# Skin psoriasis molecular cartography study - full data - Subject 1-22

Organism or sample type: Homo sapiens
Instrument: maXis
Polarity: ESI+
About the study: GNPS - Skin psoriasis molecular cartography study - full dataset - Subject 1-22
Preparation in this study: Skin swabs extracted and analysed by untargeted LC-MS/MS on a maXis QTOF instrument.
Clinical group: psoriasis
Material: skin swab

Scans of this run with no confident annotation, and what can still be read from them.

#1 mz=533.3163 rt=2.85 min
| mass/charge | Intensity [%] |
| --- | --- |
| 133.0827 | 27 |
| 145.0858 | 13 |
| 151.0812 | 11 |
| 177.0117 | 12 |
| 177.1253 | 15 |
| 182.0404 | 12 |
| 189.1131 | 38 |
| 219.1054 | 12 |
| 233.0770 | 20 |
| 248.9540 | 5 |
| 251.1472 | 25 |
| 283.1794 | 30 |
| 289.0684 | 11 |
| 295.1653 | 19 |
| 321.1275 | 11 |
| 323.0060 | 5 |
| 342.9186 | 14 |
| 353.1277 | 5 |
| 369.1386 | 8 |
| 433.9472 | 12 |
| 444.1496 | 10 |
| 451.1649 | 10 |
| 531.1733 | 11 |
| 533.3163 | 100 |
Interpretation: The ion is C23H49O13+. This ion alone may not settle the call.

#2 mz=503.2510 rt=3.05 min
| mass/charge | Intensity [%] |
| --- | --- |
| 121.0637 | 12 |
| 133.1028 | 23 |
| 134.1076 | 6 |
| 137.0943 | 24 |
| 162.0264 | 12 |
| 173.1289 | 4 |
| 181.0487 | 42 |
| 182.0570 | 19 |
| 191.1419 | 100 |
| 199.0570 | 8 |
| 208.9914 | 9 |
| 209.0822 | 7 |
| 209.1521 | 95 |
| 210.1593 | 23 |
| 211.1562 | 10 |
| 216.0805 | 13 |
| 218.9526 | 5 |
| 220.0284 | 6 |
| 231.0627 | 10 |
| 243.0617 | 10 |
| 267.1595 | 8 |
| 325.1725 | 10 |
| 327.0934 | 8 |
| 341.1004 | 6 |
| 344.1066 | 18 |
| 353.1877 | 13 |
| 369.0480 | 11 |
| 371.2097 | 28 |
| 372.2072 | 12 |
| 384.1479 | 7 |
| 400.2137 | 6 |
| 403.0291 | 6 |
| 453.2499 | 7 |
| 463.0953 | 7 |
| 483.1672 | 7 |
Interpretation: Best ion formula, uncertain: C24H39O11+. A better scan would help confirm this.
Fragment ions: 121.0637 C8H9O+ | 181.0487 C9H9O4+ | 182.0570 C9H10O4+• | 191.1419 C13H19O+ | 208.9914 C5H5O9+ | 209.0822 C11H13O4+ | 209.1521 C13H21O2+ | 267.1595 C15H23O4+ | 327.0934 C11H19O11+

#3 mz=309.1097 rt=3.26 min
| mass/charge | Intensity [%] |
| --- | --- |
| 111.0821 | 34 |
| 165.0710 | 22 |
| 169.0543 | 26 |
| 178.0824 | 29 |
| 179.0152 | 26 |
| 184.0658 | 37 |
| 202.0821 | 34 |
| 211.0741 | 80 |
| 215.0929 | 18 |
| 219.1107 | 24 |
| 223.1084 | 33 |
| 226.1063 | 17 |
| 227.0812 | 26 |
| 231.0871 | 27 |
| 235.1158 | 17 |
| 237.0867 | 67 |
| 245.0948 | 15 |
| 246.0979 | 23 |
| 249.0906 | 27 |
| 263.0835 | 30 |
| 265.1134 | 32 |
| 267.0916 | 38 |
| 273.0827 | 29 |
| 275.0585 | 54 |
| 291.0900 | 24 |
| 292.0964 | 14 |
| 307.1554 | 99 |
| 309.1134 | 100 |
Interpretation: Losses from the precursor: CH2O2 + H2O to 245.0948, C3H2O3 to 223.1084.

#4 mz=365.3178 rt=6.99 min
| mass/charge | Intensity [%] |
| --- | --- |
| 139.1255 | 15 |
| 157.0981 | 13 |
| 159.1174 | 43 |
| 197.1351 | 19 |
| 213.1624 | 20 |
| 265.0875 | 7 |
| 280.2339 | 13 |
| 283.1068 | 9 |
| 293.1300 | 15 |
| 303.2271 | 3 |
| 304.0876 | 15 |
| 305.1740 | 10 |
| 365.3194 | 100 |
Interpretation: Best ion formula, uncertain: C25H42Na+. This ion alone may not settle the call.

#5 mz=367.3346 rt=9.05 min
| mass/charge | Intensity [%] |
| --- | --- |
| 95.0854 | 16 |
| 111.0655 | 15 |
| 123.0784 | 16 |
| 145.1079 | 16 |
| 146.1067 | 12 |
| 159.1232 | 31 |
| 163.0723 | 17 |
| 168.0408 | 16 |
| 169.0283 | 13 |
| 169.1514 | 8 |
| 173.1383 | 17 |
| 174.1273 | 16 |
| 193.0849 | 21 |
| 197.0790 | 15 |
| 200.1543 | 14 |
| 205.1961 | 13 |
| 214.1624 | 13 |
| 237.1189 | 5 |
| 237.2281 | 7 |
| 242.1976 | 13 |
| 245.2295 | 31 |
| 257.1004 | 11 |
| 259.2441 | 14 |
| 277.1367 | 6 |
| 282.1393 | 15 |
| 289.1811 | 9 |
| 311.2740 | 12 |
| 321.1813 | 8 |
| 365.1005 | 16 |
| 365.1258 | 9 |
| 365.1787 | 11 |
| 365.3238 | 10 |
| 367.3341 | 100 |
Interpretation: Losses from the precursor: C4H8 to 311.2740. Small ions: 159.1232 C6H15N4O+, 111.0655 C4H7N4+, 95.0854 C7H11+.
